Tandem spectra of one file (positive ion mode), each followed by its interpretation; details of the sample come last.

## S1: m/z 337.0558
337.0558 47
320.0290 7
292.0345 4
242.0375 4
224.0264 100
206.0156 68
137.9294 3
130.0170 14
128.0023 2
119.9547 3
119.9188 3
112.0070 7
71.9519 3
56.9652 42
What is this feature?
Reads as calcium adduct ion (CaC18H17O2S+). (p = 0.58). Observed at 0.4 min.

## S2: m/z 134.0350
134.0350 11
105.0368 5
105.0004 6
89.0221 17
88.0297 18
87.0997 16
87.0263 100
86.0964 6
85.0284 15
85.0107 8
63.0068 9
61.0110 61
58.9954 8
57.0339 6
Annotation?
Ion C5H9O2S+, likely [M+H]+ of C5H8O2S; structure open. What was isolated is the M+1 isotope of that ion. (p = 0.87). Observed at 0.4 min.

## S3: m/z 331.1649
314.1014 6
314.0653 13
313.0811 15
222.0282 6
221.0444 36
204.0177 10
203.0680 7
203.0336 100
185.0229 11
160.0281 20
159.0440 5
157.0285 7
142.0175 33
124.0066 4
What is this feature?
Tentative composition C18H23N2O4+. Observed at 0.3 min.

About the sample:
Source given for the study: food fermentation metagenome
Instrument: Q Exactive
Preparation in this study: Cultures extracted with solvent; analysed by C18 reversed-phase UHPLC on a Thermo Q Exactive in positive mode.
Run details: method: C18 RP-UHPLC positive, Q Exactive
Project: cheese cultures - Jan 2018
